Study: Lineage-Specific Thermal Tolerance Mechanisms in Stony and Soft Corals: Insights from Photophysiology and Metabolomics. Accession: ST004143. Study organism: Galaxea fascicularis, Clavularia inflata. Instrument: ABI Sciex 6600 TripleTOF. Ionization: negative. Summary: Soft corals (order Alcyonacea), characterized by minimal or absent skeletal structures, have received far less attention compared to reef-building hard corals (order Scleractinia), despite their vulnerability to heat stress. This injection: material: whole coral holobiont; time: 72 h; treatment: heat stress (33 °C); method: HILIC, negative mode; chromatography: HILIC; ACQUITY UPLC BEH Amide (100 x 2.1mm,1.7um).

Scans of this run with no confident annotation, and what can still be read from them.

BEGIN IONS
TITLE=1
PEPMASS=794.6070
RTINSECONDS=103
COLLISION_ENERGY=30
89.0234 1 C3H5O3-
113.0278 1
179.0503 1 C13H7O-
303.2057 1
303.2331 5 C20H31O2-
418.2759 1 C28H36NO2-
614.5180 1 C39H68NO4- (loss of C7H16O5)
614.5465 5 C40H72NO3- (loss of C6H12O6)
614.5700 2
632.5755 2 C44H74NO- (loss of C2H10O8)
722.4838 5
722.5212 14 C41H72NO9- (loss of C5H12)
730.9103 2
792.0799 2
794.6144 100 C46H84NO9- (precursor)
END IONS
Probably HexCer 40:3;O3, C46H85NO9, as [M-H]-. A better scan would help confirm this.

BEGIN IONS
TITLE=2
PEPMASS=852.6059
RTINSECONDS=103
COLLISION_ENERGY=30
301.2150 4 C20H29O2-
731.4924 6
778.5764 100
790.5798 7
808.6317 21
852.6000 15
END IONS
Tentative composition C48H87NO9P-.

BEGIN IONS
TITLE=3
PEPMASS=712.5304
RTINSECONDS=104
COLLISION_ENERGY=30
113.0225 1
143.0511 3 C10H7O-
532.4623 14
550.4958 5 C38H64NO- (loss of C2H10O8)
712.5374 100 C40H74NO9- (precursor)
END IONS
Probably HexCer 34:2;O3, C40H75NO9, as [M-H]-. A better scan would help confirm this.

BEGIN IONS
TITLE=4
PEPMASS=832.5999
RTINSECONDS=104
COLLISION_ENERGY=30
303.2316 1 C20H31O2-
750.5369 5 C44H77ClNO6- (loss of C2H10O3)
758.5944 3
770.5938 1
780.5543 1 C45H79ClNO7- (loss of CH8O2)
780.5833 1
782.5637 1 C45H81ClNO7- (loss of CH6O2)
782.5999 1
782.6254 1
794.6144 1
796.6349 15 C46H86NO9- (loss of HCl)
796.6783 1
800.5073 1
800.5436 2
832.6000 100 C46H87ClNO9- (precursor)
END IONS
Probably HexCer 40:2;O3, C46H87NO9, as [M+Cl]-. Another ion of the same compound would help confirm this.

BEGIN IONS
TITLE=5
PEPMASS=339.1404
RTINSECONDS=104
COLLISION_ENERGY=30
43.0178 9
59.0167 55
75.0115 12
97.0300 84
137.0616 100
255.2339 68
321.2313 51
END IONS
Tentative composition C17H23O7-. A better scan would help confirm this.

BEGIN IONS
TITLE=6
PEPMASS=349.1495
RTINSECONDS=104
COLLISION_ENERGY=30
43.0191 4
57.0362 3
59.0134 10 C2H3O2-
61.9935 8
69.0361 2
95.0473 5
109.0604 3
113.0264 5
121.0638 6
122.0648 3
125.0967 9 C8H13O-
133.0665 3
151.0756 11 C9H11O2- (loss of C6H14O7)
161.0432 3
169.0855 100 C9H13O3- (loss of C6H12O6)
181.0786 3
248.9733 14
253.0929 6 C9H17O8- (loss of C6H8O)
END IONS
Tentative composition C15H25O9-. Another ion of the same compound would help confirm this. The spectrum may be mixed.

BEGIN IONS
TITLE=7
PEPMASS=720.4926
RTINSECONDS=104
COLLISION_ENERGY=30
203.1803 1
257.2316 2
301.2179 27 C20H29O2-
418.2614 1
436.2767 4
720.4948 100 C41H71NO7P- (precursor)
END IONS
A weak lead: PE O-36:6, C41H72NO7P, [M-H]-.

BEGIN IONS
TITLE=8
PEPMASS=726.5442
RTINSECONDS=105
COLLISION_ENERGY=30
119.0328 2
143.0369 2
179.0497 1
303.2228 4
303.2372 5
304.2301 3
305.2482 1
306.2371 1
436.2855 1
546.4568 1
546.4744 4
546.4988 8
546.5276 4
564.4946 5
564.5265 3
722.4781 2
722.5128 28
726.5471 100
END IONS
The ion is C41H76NO9-. A better scan would help confirm this.

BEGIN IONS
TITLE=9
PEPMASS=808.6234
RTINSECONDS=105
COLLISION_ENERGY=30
628.5634 4 C41H74NO3- (loss of C6H12O6)
646.5688 1
648.6112 1 C45H78NO- (loss of C2H8O8)
723.5173 1
808.6313 100 C47H86NO9- (precursor)
END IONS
C47H86NO9-; most likely C47H87NO9 as [M-H]-. No structure assigned.

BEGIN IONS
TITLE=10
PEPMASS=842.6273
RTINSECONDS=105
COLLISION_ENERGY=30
602.5529 3
768.5561 3
782.6133 100 C45H84NO9- (loss of C2H4O2)
796.6246 3
END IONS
Tentative composition C47H88NO11-.

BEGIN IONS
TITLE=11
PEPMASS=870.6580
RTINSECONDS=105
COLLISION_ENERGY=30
810.6440 100 C47H88NO9- (loss of C2H4O2)
END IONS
Tentative composition C49H92NO11-. Another ion of the same compound would help confirm this.

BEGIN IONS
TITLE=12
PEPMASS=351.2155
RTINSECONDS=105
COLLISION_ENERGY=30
43.0189 25 C2H3O-
59.0149 17 C2H3O2-
69.0338 23 C4H5O-
81.0366 16
83.0490 50 C5H7O-
97.0288 41 C5H5O2-
109.0661 38 C7H9O-
111.0469 24
123.0756 15
137.0605 15 C8H9O2-
149.1022 16
153.0575 38
155.0682 21
169.0855 20 C9H13O3- (loss of C11H18O2)
177.1265 35 C12H17O- (loss of C8H14O4)
179.1455 53 C12H19O- (loss of C8H12O4)
205.1607 16 C14H21O- (loss of C6H10O4)
255.2317 100
END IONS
Tentative composition C20H31O5-.

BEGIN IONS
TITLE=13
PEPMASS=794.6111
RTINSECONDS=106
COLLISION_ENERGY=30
119.0330 1
331.2570 1
602.5413 2
614.5359 3 C36H72NO6- (loss of C10H12O3)
632.5522 2
632.5712 1 C44H74NO- (loss of C2H10O8)
730.9621 2
744.5497 1
782.5771 1
782.6099 9
782.6502 1
794.6141 100 C46H84NO9- (precursor)
END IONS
C46H84NO9-; most likely C46H85NO9 as [M-H]-. No structure assigned.

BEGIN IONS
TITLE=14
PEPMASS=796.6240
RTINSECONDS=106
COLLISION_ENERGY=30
179.0577 1
616.5671 4 C40H74NO3- (loss of C6H12O6)
634.5739 2 C40H76NO4- (loss of C6H10O5)
796.6274 100 C46H86NO9- (precursor)
END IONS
C46H86NO9-; most likely C46H87NO9 as [M-H]-. No structure assigned. Class: Sphingolipids. A better scan would help confirm this.

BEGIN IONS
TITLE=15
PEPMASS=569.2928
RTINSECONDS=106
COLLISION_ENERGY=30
175.1478 2
229.1955 17 C17H25-
253.0923 100 C9H17O8-
273.1845 54 C18H25O2-
END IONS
A weak lead: MGMG 18:5, C27H42O9, [M+CH3COO]-.

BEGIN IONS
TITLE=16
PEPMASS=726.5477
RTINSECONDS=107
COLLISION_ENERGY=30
59.0139 1 C2H3O2-
89.0237 2 C3H5O3-
119.0372 1
149.0490 1
179.0610 2
303.2267 2
304.2341 2
546.4831 8 C35H64NO3- (loss of C6H12O6)
546.5065 1
564.4958 6 C35H66NO4- (loss of C6H10O5)
724.5206 3
726.5448 100 C41H76NO9- (precursor)
END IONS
Probably HexCer 35:2;O3, C41H77NO9, as [M-H]-.

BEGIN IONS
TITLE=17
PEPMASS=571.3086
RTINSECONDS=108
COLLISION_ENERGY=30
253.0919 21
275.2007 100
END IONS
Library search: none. Formula candidates: C29H47O11-, score 0.33.

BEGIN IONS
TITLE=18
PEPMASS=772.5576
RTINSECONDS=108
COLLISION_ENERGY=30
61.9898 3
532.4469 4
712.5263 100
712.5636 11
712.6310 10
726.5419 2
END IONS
The ion is C42H78NO11-. Another ion of the same compound would help confirm this. Some main peaks are unassigned, so the spectrum may be mixed.

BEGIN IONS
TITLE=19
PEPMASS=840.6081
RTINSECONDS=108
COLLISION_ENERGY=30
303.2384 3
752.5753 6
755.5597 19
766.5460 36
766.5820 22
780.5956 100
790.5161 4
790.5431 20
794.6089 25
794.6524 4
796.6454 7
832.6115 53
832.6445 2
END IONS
Tentative composition C47H87NO9P-.

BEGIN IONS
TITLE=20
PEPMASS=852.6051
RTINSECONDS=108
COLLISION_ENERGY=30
732.4998 2
778.5691 100 C45H81NO7P- (loss of C3H6O2)
790.5532 2
END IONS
The ion is C48H87NO9P-. A better scan would help confirm this.

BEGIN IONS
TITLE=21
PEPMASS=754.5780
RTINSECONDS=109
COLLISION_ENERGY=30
119.0331 1
179.0534 1
299.2516 1
303.2320 1 C20H31O2-
304.2386 1
305.2383 2
546.4713 1 C31H64NO6-
574.5109 8
592.5308 4 C37H70NO4- (loss of C6H10O5)
726.5475 6 C41H76NO9- (loss of C2H4)
752.1818 1
754.5814 100 C43H80NO9- (precursor)
END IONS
Probably HexCer 37:2;O3, C43H81NO9, as [M-H]-.

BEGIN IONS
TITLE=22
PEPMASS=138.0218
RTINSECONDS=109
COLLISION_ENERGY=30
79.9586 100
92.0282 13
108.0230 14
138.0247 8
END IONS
Tentatively Homotaurine, NCCCS(=O)(=O)O (C3H9NO3S, [M-H]-).
Ranked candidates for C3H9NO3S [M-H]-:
- 0.52 Homotaurine, NCCCS(=O)(=O)O
- 0.09 N-Methyltaurine, CNCCS(=O)(=O)O
- 0.39 not listed

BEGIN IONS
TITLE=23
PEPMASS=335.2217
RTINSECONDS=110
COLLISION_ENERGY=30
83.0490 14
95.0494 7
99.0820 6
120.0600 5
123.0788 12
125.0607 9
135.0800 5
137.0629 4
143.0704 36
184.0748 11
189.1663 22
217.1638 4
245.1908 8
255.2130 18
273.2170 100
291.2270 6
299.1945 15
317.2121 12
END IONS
C20H31O4-; most likely C20H32O4 as [M-H]-. No structure assigned. Some main peaks are unassigned, so the spectrum may be mixed.

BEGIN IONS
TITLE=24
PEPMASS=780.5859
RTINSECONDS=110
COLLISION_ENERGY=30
303.2215 1
303.2383 2
600.4978 1 C38H66NO4- (loss of C7H17O3P)
600.5266 4
620.5548 1
730.5586 1
762.4972 1
780.5878 100 C45H83NO7P- (precursor)
END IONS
Tentative composition C45H83NO7P-. Another ion of the same compound would help confirm this.

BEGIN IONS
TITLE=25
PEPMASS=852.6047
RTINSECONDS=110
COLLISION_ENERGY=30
301.2175 2
778.5731 100 C45H81NO7P- (loss of C3H6O2)
818.5872 6
852.6068 9 C48H87NO9P- (precursor)
END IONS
The ion is C48H87NO9P-. A better scan would help confirm this.
